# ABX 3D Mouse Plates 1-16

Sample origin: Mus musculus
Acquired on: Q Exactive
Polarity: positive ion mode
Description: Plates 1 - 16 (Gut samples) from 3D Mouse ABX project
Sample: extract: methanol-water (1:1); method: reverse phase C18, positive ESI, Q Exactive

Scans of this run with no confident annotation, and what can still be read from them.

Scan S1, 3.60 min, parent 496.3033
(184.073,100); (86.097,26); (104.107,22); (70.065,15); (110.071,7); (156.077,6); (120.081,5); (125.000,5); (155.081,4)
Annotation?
C23H47NO8P+; most likely C23H46NO8P as [M+H]+. No structure assigned. Likely class: Glycerophospholipids. (p = 0.92).
Peaks:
184.073 C5H15NO4P+
125.000 C2H6O4P+
120.081 C8H10N+
104.107 C5H14NO+
86.097 C5H12N+
70.065 C4H8N+

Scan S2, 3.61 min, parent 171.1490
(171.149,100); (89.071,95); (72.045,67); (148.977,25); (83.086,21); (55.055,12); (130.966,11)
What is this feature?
C9H19N2O+; most likely C9H18N2O as [M+H]+. No structure assigned. (p = 0.89).
Chance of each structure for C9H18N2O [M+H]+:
3-Cyclohexyl-1,1-dimethylurea, CN(C)C(=O)NC1CCCCC1 0.28
not listed 0.72
Peaks:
171.149 precursor
89.071 C3H9N2O+ loss of C6H10
83.086 C6H11+ loss of C3H8N2O
72.045 C3H6NO+ loss of C6H13N
55.055 C4H7+

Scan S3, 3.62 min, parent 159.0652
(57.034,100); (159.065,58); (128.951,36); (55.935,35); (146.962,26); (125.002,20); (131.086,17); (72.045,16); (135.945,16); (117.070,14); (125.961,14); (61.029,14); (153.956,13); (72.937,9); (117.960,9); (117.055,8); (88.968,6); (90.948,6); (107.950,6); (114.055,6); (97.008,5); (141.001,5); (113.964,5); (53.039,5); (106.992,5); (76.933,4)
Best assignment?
Ion formula probably C7H11O4+.

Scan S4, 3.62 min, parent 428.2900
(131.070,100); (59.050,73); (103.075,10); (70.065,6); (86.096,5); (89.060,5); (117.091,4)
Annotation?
Tentative formulas, best first: C25H38N3O3+ (score 0.74, explains 94%). If right, neutral C25H37N3O3, [M+H]+. Under C25H38N3O3+: assigned ions: 131.070 C6H11O3+, 117.091 C6H13O2+, 103.075 C5H11O2+, 86.096 C5H12N+, 70.065 C4H8N+, 59.050 C3H7O+.

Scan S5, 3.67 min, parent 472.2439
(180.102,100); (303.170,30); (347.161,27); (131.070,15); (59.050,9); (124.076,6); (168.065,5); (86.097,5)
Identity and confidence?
Ion formula probably C25H34N3O6+. Another ion of the same compound would help confirm this. (p = 0.86).
Peaks:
347.161 C18H23N2O5+
303.170 C17H23N2O3+
180.102 C10H14NO2+
168.065 C8H10NO3+
131.070 C6H11O3+
124.076 C7H10NO+
86.097 C5H12N+
59.050 C3H7O+

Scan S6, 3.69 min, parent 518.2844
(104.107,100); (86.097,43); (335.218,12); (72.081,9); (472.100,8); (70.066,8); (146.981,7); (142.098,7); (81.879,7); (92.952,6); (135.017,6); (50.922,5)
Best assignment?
C23H46NNaO8P+; most likely C23H46NO8P as [M+Na]+. No structure assigned. Likely class: Glycerophospholipids. This scan alone may not settle the call. (p = 0.76).
Peaks:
146.981 C2H5NaO4P+
104.107 C5H14NO+
86.097 C5H12N+
72.081 C4H10N+
70.066 C4H8N+

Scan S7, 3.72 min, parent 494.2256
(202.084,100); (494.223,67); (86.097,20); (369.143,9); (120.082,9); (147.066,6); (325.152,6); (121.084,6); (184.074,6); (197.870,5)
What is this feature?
Fragments with one fitting formula: 120.082 C8H10N+, 86.097 C5H12N+. Tentative formulas, best first: C25H33N3NaO6+ (score 0.17, explains 93%).

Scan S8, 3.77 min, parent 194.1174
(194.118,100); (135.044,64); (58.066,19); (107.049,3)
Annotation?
Tentatively (4-carboxyphenyl)methyl-trimethylazanium, C[N+](C)(C)Cc1ccc(C(=O)O)cc1 (C11H16NO2, [M]+). (p = 0.58).
Chance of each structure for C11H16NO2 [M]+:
(4-carboxyphenyl)methyl-trimethylazanium, C[N+](C)(C)Cc1ccc(C(=O)O)cc1 0.58
(3-carboxyphenyl)methyl-trimethylazanium, C[N+](C)(C)Cc1cccc(C(=O)O)c1 0.06
not listed 0.36
Peaks:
194.118 precursor
135.044 C8H7O2+ loss of C3H9N
107.049 C7H7O+ loss of C4H9NO
58.066 C3H8N+

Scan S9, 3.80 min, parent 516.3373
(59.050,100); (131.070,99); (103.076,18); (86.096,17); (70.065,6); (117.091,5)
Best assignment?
Tentative formulas, best first: C23H50NO11+ (score 0.71, explains 83%). Under C23H50NO11+: fragment formulas: 131.070 C6H11O3+, 117.091 C6H13O2+, 103.076 C5H11O2+, 59.050 C3H7O+.

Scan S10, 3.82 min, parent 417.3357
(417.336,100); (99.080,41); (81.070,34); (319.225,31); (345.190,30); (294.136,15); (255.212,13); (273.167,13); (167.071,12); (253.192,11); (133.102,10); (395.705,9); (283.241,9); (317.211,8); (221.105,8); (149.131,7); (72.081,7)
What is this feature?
Ion formula probably C27H45O3+.

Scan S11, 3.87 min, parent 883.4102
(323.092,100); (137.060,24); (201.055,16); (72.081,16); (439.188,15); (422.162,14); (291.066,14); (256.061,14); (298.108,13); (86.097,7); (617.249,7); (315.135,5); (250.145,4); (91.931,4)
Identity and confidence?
Fragments with one fitting formula: 86.097 C5H12N+, 72.081 C4H10N+.

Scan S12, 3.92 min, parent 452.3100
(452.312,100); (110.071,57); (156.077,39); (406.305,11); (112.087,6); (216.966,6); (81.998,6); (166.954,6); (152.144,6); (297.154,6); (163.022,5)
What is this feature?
C24H42N3O5+; most likely C24H41N3O5 as [M+H]+. No structure assigned. (p = 0.79).
Chance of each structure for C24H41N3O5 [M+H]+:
O=C(O)CCCCCCCCCCCCCCCCC(=O)NC(Cc1cnc[nH]1)C(=O)O (in silico) 0.12
O=C(CCCCCCCC1OC1CCCCCCCCO)NC(Cc1cnc[nH]1)C(=O)O (in silico) 0.07
not listed 0.81
Peaks:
452.312 precursor
406.305 C23H40N3O3+ loss of CH2O2
156.077 C6H10N3O2+
152.144 C10H18N+
112.087 C5H10N3+
110.071 C5H8N3+

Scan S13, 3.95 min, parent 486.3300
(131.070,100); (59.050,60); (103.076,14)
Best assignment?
Fragments with one fitting formula: 131.070 C6H11O3+, 103.076 C5H11O2+, 59.050 C3H7O+. Tentative formulas, best first: C26H45N3NaO4+ (score 0.11, explains 83%).

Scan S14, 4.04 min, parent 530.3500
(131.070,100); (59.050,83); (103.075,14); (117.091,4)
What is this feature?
Tentative formulas, best first: C28H52NO6S+ (score 0.74, explains 87%). If right, neutral C28H51NO6S, [M+H]+. Under C28H52NO6S+: assigned ions: 131.070 C6H11O3+, 117.091 C6H13O2+, 103.075 C5H11O2+, 59.050 C3H7O+.

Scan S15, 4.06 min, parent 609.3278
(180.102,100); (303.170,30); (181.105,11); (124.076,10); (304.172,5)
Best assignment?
Ion formula probably C33H45N4O7+. Likely class: Tetrapyrroles and derivatives. (p = 0.87).
Peaks:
303.170 C17H23N2O3+
180.102 C10H14NO2+
124.076 C7H10NO+

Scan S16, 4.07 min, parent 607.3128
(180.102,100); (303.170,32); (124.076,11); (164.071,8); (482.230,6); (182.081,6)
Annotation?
C33H43N4O7+; most likely C33H42N4O7 as [M+H]+. No structure assigned. Likely class: Tetrapyrroles and derivatives. (p = 0.88).
Peaks:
482.230 C26H32N3O6+
303.170 C17H23N2O3+
182.081 C9H12NO3+
180.102 C10H14NO2+
164.071 C9H10NO2+
124.076 C7H10NO+
